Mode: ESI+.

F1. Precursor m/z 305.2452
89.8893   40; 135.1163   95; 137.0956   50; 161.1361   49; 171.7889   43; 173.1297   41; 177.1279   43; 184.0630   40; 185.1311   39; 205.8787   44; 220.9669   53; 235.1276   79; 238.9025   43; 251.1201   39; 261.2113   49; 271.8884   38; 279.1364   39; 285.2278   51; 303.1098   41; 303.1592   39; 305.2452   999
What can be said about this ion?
Composition C18H34NaO2+; not identified further. Another ion of the same compound would help confirm this. Elutes at 608 s.

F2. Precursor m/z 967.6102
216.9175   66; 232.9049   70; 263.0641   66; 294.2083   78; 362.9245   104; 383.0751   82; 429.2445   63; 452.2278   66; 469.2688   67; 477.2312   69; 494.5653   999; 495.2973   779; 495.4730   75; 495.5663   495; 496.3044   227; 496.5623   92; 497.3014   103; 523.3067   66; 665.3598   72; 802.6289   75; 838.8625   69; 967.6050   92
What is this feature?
Best ion formula, uncertain: C58H90NaO6P2+. Another ion of the same compound would help confirm this. Some main peaks are unassigned, so the spectrum may be mixed. Elutes at 615 s.

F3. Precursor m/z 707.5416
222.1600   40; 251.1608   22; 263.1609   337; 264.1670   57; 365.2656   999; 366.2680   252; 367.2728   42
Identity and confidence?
Best ion formula, uncertain: C40H76NaO8+. Estimated probability 0.64. Elutes at 516 s.

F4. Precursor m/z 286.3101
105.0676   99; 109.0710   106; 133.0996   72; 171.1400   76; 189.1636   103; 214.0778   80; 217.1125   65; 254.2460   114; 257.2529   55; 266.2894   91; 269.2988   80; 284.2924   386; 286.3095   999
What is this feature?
Composition C18H40NO+; not identified further. A better scan would help confirm this. Elutes at 653 s.

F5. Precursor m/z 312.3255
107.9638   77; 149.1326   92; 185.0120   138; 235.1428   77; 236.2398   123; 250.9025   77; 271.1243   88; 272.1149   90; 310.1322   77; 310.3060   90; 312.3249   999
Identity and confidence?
Best ion formula, uncertain: C20H42NO+. A better scan would help confirm this. Elutes at 581 s.

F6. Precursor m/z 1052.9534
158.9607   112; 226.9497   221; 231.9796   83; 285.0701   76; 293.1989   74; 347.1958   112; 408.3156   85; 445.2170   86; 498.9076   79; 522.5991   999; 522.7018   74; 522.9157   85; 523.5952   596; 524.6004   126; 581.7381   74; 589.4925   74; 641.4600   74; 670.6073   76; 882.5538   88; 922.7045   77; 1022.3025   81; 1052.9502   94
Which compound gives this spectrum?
Best ion formula, uncertain: C68H126NO6+. A better scan would help confirm this. Some main peaks are unassigned, so the spectrum may be mixed. Elutes at 679 s.

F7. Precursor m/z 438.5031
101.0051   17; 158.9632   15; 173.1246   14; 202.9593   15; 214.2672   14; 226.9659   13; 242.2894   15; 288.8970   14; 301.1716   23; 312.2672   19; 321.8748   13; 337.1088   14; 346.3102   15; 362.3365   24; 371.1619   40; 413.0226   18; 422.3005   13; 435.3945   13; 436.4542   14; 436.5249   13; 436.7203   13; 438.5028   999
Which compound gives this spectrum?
Best ion formula, uncertain: C30H64N+. A better scan would help confirm this. Elutes at 639 s.

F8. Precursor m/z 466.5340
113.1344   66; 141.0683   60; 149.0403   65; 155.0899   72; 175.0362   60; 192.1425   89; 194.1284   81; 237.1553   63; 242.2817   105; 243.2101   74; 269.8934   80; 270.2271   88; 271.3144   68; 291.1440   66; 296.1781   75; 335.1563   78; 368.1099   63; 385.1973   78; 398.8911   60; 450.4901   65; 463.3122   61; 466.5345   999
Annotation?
Best ion formula, uncertain: C32H68N+. Elutes at 535 s.

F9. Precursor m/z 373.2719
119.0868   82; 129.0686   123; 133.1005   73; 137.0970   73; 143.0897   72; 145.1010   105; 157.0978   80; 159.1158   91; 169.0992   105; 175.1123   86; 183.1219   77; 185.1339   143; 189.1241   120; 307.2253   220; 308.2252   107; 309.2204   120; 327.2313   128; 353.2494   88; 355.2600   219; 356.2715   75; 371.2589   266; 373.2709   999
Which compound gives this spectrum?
Best ion formula, uncertain: C24H37O3+. Estimated probability 0.59. Elutes at 506 s.
Annotated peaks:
- 119.0868 C9H11+
- 129.0686 C10H9+
- 133.1005 C10H13+
- 137.0970 C9H13O+
- 145.1010 C11H13+
- 159.1158 C12H15+
- 169.0992 C13H13+
- 175.1123 C12H15O+ (loss of C12H22O2)
- 185.1339 C14H17+ (loss of C10H20O3)
- 307.2253 C19H31O3+ (loss of C5H6)
- 309.2204 C22H29O+ (loss of C2H8O2)
- 327.2313 C22H31O2+ (loss of C2H6O)
- 355.2600 C24H35O2+ (loss of H2O)
- 373.2709 C24H37O3+ precursor

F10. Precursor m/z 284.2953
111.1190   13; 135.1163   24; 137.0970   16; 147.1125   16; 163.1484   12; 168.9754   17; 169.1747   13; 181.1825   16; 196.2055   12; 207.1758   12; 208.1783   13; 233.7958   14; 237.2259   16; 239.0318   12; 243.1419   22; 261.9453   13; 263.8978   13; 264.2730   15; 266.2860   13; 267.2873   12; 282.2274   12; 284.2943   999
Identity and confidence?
Best ion formula, uncertain: C18H38NO+. Elutes at 619 s.

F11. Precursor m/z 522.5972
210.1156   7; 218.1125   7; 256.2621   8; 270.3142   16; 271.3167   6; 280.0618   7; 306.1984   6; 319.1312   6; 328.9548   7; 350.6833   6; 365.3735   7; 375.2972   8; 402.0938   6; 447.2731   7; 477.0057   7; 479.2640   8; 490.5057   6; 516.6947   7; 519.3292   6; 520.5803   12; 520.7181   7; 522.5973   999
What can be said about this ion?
Best ion formula, uncertain: C36H76N+. Elutes at 569 s.

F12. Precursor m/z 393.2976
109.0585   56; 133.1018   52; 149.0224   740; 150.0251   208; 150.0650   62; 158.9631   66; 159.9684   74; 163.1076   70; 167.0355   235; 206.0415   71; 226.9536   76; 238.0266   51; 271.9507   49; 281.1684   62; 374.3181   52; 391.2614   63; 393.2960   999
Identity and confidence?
Best ion formula, uncertain: C22H42NaO4+. A better scan would help confirm this. Elutes at 613 s.

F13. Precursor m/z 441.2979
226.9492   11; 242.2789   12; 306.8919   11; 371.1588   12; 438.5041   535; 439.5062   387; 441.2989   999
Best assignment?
Best ion formula, uncertain: C26H42NaO4+. Elutes at 656 s.

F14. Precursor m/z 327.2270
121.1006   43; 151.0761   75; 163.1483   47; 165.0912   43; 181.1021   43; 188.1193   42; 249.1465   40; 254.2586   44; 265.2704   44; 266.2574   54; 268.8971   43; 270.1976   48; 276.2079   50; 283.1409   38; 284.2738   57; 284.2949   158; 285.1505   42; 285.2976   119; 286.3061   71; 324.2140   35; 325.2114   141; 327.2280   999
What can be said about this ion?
Best ion formula, uncertain: C20H32NaO2+. Another ion of the same compound would help confirm this. Elutes at 549 s.

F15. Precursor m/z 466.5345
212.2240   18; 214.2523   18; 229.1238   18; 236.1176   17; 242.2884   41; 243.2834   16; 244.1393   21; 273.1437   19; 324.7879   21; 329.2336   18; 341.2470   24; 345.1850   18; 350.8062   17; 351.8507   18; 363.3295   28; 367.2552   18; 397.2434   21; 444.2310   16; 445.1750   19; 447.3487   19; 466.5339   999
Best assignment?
Best ion formula, uncertain: C32H68N+. A better scan would help confirm this. Elutes at 598 s.

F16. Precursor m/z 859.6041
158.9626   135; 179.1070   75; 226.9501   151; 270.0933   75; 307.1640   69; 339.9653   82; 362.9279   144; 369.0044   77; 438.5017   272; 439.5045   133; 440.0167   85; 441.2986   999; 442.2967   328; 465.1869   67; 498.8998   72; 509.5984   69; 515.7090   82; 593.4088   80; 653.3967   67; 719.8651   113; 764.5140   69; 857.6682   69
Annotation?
Composition C52H84NaO8+; not identified further. A better scan would help confirm this. Estimated probability 0.97. Elutes at 652 s.
Annotated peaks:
- 179.1070 C11H15O2+
- 307.1640 C19H24NaO2+

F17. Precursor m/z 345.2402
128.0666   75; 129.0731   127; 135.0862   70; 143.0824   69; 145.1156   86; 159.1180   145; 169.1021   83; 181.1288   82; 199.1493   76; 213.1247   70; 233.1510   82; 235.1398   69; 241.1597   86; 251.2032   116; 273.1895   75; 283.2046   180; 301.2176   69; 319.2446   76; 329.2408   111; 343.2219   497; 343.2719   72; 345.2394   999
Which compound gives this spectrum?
Best ion formula, uncertain: C20H34NaO3+. Another ion of the same compound would help confirm this. Elutes at 487 s.

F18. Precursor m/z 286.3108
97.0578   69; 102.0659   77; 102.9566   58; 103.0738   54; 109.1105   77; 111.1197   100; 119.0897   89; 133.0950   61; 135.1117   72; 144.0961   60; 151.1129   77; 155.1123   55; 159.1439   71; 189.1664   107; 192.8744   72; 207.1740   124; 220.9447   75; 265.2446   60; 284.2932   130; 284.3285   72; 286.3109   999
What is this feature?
Best ion formula, uncertain: C18H40NO+. A better scan would help confirm this. Elutes at 598 s.

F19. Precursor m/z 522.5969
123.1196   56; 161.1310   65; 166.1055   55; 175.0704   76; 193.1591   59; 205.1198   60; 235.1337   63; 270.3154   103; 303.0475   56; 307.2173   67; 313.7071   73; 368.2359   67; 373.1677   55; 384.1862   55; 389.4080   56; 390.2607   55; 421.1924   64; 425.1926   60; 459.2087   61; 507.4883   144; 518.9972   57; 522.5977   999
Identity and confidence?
Best ion formula, uncertain: C36H76N+. A better scan would help confirm this. Elutes at 507 s.

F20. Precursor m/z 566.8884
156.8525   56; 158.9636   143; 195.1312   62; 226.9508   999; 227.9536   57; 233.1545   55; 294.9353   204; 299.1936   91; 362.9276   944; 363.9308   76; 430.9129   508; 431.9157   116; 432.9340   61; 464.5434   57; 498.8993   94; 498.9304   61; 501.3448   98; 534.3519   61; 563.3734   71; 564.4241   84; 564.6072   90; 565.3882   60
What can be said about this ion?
Likely inorganic or metal-containing ion. Estimated probability 0.80. Elutes at 648 s.

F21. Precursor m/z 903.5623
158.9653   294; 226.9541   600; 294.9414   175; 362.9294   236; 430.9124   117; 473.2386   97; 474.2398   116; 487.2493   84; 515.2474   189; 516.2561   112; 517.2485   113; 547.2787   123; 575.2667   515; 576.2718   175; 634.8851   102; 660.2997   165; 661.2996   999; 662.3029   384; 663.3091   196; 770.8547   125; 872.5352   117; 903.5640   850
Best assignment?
Likely formula C55H74N4O7 ([M+H]+, ion C55H75N4O7+). A better scan would help confirm this. Estimated probability 0.77. Elutes at 672 s.
Annotated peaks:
- 516.2561 C35H34NO3+
- 575.2667 C35H35N4O4+
- 661.2996 C39H41N4O6+
- 663.3091 C40H43N2O7+
- 903.5640 C55H75N4O7+ precursor
Structure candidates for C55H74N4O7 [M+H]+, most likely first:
- C=Cc1c(C)c2cc3nc(c4c5nc(cc6[nH]c(cc1[nH]2)c(C)c6CC)C(C)=C5C(=O)OC4(O)C(=O)OC)C(CCC(=O)OCC=C(C)CCCC(C)CCCC(C)CCCC(C)C)C3C, p=9%
- CCC1=C(C)C2=NC1=CC1=C(C)C3=C(O)C(O)(C(=O)OC)C(=C4NC(=CC5=NC(=C2)C(C(C)=O)=C5C)C(C)C4CCC(=O)OCC=C(C)CCCC(C)CCCC(C)CCCC(C)C)C3=N1, p=3%
- none of these, p=88%

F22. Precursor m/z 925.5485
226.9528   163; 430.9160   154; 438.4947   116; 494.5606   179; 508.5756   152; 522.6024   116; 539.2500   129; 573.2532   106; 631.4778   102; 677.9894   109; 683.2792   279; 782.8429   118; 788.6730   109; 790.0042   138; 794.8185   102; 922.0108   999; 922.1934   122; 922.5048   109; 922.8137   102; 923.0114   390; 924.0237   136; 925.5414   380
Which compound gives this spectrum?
Best ion formula, uncertain: C55H74N4NaO7+. Another ion of the same compound would help confirm this. Some main peaks are unassigned, so the spectrum may be mixed. Elutes at 683 s.

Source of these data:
Organism: Cyanobacteria
MS platform: maXis
Preparation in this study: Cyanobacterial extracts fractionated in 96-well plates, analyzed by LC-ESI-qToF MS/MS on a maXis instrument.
Method: LC-ESI-qToF MS/MS, maXis
Study: Cyanobacteria
